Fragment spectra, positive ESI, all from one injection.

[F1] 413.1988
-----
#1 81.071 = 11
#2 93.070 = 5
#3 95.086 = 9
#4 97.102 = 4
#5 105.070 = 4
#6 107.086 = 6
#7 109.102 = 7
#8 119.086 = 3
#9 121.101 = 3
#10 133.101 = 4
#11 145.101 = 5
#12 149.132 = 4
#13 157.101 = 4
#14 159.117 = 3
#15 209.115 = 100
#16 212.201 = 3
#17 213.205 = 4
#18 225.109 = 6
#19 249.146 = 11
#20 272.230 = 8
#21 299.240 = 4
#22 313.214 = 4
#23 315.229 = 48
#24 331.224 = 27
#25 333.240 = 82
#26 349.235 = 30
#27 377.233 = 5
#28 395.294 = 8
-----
Likely formula C19H34O6S ([M+Na]+, ion C19H34NaO6S+). RT = 465 s.
Peaks: 349.235 C19H34NaO4+ loss of O2S; 333.240 C19H34NaO3+ loss of SO3; 331.224 C19H32NaO3+ loss of H2O3S; 315.229 C19H32NaO2+ loss of H2O4S; 249.146 C13H22NaO3+ loss of C6H12O3S; 225.109 C10H18NaO4+ loss of C9H16O2S; 209.115 C10H18NaO3+; 145.101 C11H13+; 133.101 C10H13+; 109.102 C8H13+; 107.086 C8H11+; 105.070 C8H9+; 95.086 C7H11+; 93.070 C7H9+; 81.071 C6H9+

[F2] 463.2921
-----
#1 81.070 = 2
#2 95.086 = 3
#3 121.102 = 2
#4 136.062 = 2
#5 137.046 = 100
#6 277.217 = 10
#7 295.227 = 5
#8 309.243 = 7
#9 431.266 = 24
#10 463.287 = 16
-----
Mass differences fit CH4O to 431.266. By mass alone: 137.046 C5H5N4O+. Candidate ion formulas, none certain: C24H39N4O5+, score 0.13. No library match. RT = 471 s

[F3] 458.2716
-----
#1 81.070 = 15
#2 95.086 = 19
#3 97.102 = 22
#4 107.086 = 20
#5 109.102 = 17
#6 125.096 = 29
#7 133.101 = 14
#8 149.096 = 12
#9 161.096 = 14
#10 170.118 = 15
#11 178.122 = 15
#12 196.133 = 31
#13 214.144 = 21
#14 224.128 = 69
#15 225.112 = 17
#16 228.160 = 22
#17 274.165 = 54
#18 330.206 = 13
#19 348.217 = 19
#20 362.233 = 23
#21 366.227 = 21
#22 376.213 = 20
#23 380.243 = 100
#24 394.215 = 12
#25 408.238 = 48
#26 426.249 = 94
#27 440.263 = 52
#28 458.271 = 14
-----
Mass differences fit H2O to 440.263. Candidate ion formulas, none certain: C21H41NNaO8+, score 0.53. If right, neutral C21H41NO8, [M+Na]+. If C21H41NNaO8+: peaks explained: 440.263 C21H39NNaO7+, 426.249 C20H37NNaO7+, 380.243 C21H34NO5+, 366.227 C20H32NO5+, 362.233 C21H32NO4+, 348.217 C20H30NO4+, 330.206 C20H28NO3+, 274.165 C13H24NO5+, 228.160 C12H22NO3+, 225.112 C12H17O4+, 224.128 C12H18NO3+, 214.144 C11H20NO3+, 196.133 C11H18NO2+, 178.122 C11H16NO+, 170.118 C9H16NO2+, 161.096 C11H13O+, 149.096 C10H13O+, 133.101 C10H13+, 125.096 C8H13O+, 109.102 C8H13+, 107.086 C8H11+, 97.102 C7H13+, 95.086 C7H11+, 81.070 C6H9+. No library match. RT = 468 s

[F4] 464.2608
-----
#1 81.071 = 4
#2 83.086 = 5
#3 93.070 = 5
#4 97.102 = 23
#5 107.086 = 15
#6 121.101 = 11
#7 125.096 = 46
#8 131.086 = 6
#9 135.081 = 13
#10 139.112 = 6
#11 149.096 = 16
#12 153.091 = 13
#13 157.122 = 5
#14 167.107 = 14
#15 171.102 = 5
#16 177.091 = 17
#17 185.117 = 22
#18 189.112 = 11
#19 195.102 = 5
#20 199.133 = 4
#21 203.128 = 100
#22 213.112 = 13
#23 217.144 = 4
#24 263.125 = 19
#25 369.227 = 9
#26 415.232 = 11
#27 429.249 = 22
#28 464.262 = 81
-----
By mass alone: 149.096 C10H13O+, 139.112 C9H15O+, 135.081 C9H11O+, 131.086 C10H11+, 125.096 C8H13O+, 121.101 C9H13+, 107.086 C8H11+, 97.102 C7H13+, 83.086 C6H11+. Candidate ion formulas, none certain: C23H39NNaO7+, score 0.13. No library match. RT = 504 s

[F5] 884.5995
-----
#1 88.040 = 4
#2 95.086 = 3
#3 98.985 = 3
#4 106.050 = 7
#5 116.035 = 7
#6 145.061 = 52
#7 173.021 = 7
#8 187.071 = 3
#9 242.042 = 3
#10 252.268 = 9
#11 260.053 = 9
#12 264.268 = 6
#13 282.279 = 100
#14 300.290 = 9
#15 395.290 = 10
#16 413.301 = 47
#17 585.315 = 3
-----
By mass alone: 145.061 C5H9N2O3+, 116.035 C4H6NO3+, 106.050 C3H8NO3+. No formula scored well. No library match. RT = 526 s

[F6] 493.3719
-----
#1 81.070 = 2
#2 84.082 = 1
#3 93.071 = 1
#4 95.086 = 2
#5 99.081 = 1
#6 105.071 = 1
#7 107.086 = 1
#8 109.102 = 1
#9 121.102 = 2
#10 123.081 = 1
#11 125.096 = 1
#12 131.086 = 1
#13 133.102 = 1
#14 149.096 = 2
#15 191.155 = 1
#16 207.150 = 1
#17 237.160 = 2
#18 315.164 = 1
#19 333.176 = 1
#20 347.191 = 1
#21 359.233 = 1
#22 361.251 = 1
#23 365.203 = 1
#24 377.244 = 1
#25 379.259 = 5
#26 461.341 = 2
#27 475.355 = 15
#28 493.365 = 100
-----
By mass alone: 149.096 C10H13O+, 133.102 C10H13+, 131.086 C10H11+, 125.096 C8H13O+, 123.081 C8H11O+, 121.102 C9H13+, 109.102 C8H13+, 107.086 C8H11+, 105.071 C8H9+, 99.081 C6H11O+, 95.086 C7H11+, 93.071 C7H9+, 84.082 C5H10N+, 81.070 C6H9+. No formula scored well. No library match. RT = 474 s

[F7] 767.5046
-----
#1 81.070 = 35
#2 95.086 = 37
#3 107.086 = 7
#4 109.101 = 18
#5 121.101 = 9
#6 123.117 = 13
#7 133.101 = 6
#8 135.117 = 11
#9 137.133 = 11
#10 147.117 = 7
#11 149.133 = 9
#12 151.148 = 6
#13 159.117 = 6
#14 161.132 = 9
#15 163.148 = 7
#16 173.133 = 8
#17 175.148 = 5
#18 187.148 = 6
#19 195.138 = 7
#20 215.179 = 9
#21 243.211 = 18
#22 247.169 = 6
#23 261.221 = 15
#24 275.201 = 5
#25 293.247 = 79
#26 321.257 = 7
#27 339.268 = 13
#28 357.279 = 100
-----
By mass alone: 173.133 C13H17+, 163.148 C12H19+, 161.132 C12H17+, 159.117 C12H15+, 151.148 C11H19+, 149.133 C11H17+, 147.117 C11H15+, 137.133 C10H17+, 135.117 C10H15+, 133.101 C10H13+, 123.117 C9H15+, 121.101 C9H13+, 109.101 C8H13+, 107.086 C8H11+, 95.086 C7H11+, 81.070 C6H9+. No formula scored well. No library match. RT = 518 s

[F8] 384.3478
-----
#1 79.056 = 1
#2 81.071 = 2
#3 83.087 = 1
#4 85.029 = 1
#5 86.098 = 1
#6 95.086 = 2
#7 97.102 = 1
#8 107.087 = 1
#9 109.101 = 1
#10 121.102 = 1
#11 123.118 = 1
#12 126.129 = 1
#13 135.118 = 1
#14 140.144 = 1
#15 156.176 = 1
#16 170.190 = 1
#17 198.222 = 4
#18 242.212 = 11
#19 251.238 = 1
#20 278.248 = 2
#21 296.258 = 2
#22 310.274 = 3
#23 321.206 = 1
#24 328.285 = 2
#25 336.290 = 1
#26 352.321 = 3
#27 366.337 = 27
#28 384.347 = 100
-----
[M+H]+ of C23H45NO3; a weak lead is 18-oxo-18-(pentylamino)octadecanoic acid, CCCCCNC(=O)CCCCCCCCCCCCCCCCC(=O)O or something close to it. RT = 524 s.
Possible structures for C23H45NO3 [M+H]+ (probability): 18-oxo-18-(pentylamino)octadecanoic acid, CCCCCNC(=O)CCCCCCCCCCCCCCCCC(=O)O: 0.09; Serinolamide A, CCCCCCCCCCCCCC=CCCC(=O)N(C)C(CO)COC: 0.04; 16-(heptylamino)-16-oxohexadecanoic acid, CCCCCCCNC(=O)CCCCCCCCCCCCCCC(=O)O: 0.03; none of these: 0.84
Peaks: 384.347 C23H46NO3+ precursor; 366.337 C23H44NO2+ loss of H2O; 352.321 C22H42NO2+ loss of CH4O; 328.285 C19H38NO3+ loss of C4H8; 310.274 C19H36NO2+ loss of C4H10O; 296.258 C18H34NO2+ loss of C5H12O; 242.212 C14H28NO2+ loss of C9H18O; 198.222 C13H28N+ loss of C10H18O3; 170.190 C11H24N+; 109.101 C8H13+; 95.086 C7H11+; 85.029 C4H5O2+; 81.071 C6H9+

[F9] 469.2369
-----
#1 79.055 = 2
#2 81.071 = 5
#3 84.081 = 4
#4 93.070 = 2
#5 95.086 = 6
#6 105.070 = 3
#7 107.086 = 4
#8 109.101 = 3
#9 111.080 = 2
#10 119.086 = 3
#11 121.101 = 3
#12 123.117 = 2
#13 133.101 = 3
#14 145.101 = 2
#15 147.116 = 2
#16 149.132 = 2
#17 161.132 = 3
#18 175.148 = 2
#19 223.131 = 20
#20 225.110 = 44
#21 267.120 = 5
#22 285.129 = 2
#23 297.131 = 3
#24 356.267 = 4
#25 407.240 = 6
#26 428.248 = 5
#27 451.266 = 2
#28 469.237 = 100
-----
By mass alone: 161.132 C12H17+, 145.101 C11H13+, 133.101 C10H13+, 121.101 C9H13+, 119.086 C9H11+, 109.101 C8H13+, 107.086 C8H11+, 105.070 C8H9+, 95.086 C7H11+, 93.070 C7H9+, 84.081 C5H10N+, 81.071 C6H9+, 79.055 C6H7+. No formula scored well. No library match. RT = 506 s

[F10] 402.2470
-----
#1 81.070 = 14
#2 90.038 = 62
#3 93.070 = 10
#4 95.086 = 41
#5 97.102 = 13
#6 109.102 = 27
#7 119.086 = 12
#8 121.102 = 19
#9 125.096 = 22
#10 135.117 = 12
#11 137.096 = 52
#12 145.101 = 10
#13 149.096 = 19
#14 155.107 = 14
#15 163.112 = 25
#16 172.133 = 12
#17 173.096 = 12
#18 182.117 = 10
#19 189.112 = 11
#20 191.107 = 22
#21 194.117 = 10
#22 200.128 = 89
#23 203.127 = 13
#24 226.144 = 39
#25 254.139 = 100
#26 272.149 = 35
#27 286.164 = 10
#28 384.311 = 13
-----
By mass alone: 172.133 C9H18NO2+, 155.107 C9H15O2+, 149.096 C10H13O+, 145.101 C11H13+, 137.096 C9H13O+, 135.117 C10H15+, 125.096 C8H13O+, 121.102 C9H13+, 119.086 C9H11+, 109.102 C8H13+, 97.102 C7H13+, 95.086 C7H11+, 93.070 C7H9+, 81.070 C6H9+. No formula scored well. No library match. RT = 486 s

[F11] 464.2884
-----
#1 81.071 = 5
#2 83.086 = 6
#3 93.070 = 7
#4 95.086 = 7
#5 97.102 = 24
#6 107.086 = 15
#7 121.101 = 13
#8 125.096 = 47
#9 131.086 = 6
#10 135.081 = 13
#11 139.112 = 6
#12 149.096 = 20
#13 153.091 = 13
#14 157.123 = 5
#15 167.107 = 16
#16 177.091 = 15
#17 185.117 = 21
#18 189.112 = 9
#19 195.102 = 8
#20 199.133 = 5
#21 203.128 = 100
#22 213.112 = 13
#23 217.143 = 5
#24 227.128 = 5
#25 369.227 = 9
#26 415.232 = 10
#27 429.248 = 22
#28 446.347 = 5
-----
By mass alone: 149.096 C10H13O+, 139.112 C9H15O+, 135.081 C9H11O+, 131.086 C10H11+, 125.096 C8H13O+, 121.101 C9H13+, 107.086 C8H11+, 97.102 C7H13+, 95.086 C7H11+, 93.070 C7H9+, 83.086 C6H11+, 81.071 C6H9+. No formula scored well. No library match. RT = 507 s

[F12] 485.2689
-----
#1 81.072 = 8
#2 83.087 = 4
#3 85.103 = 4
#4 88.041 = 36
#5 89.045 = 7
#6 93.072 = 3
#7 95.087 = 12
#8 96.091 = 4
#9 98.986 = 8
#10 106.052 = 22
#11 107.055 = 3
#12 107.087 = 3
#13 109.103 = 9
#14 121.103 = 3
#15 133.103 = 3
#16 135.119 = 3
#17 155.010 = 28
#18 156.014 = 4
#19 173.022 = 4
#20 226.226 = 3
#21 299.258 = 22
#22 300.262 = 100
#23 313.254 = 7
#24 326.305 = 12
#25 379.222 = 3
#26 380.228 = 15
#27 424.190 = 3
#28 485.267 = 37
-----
Ion formula probably C21H43NO9P+. What was isolated is the M+1 isotope of that ion. RT = 529 s

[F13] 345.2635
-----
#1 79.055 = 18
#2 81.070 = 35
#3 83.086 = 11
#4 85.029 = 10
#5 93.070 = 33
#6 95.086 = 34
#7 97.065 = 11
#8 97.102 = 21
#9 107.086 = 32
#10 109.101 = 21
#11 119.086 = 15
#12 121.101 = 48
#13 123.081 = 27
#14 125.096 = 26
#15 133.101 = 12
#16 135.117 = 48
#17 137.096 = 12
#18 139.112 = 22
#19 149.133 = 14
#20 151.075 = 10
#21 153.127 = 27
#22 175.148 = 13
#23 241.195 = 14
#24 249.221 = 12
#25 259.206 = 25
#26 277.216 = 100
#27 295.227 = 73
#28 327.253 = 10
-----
Tentatively the lipid FA 18:1;O3 methyl ester (C19H36O5, [M+H]+). RT = 478 s.
Peaks: 327.253 C19H35O4+ loss of H2O; 295.227 C18H31O3+ loss of CH6O2; 277.216 C18H29O2+ loss of CH8O3; 259.206 C18H27O+ loss of CH10O4; 249.221 C17H29O+ loss of C2H8O4; 241.195 C18H25+ loss of CH12O5; 175.148 C13H19+ loss of C6H18O5; 153.127 C10H17O+ loss of C9H20O4; 151.075 C9H11O2+ loss of C10H26O3; 149.133 C11H17+ loss of C8H20O5; 139.112 C9H15O+; 137.096 C9H13O+; 135.117 C10H15+; 133.101 C10H13+; 125.096 C8H13O+; 123.081 C8H11O+; 121.101 C9H13+; 119.086 C9H11+; 109.101 C8H13+; 107.086 C8H11+; 97.102 C7H13+; 97.065 C6H9O+; 95.086 C7H11+; 93.070 C7H9+; 85.029 C4H5O2+; 83.086 C6H11+; 81.070 C6H9+; 79.055 C6H7+

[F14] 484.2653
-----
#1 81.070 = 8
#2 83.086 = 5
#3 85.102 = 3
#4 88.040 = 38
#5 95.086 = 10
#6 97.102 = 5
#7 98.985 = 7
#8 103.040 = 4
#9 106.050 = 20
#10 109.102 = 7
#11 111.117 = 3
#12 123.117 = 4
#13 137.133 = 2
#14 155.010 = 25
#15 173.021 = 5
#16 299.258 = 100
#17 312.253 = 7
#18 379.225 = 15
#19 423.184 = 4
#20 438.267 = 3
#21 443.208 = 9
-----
Tentatively the lipid LPS 15:0 (C21H42NO9P, [M+H]+). RT = 522 s.
Peaks: 379.225 C18H36O6P+ loss of C3H7NO3; 312.253 C18H34NO3+ loss of C3H9O6P; 299.258 C18H35O3+ loss of C3H8NO6P; 173.021 C3H10O6P+; 155.010 C3H8O5P+; 109.102 C8H13+; 106.050 C3H8NO3+; 98.985 H4O4P+; 97.102 C7H13+; 95.086 C7H11+; 88.040 C3H6NO2+; 83.086 C6H11+; 81.070 C6H9+

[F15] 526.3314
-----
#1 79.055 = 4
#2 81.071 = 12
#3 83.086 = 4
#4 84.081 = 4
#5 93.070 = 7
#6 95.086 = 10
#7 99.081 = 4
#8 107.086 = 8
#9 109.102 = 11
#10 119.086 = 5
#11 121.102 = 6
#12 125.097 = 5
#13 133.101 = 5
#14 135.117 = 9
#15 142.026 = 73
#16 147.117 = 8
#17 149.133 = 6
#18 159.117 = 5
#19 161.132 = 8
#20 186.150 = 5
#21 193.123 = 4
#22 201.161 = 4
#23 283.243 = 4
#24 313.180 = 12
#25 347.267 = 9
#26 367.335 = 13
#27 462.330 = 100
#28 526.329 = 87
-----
By mass alone: 161.132 C12H17+, 159.117 C12H15+, 149.133 C11H17+, 147.117 C11H15+, 135.117 C10H15+, 133.101 C10H13+, 125.097 C8H13O+, 121.102 C9H13+, 119.086 C9H11+, 109.102 C8H13+, 107.086 C8H11+, 95.086 C7H11+, 93.070 C7H9+, 81.071 C6H9+. No formula scored well. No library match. RT = 498 s

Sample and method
Organism or sample type: Mus musculus
Acquired on: Q Exactive
Study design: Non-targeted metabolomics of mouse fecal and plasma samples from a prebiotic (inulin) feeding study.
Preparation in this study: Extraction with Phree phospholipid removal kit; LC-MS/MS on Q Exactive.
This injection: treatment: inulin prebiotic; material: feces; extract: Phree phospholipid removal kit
Project: Plasma and Fecal Samples
Keywords: metabolomics, plasma
Repository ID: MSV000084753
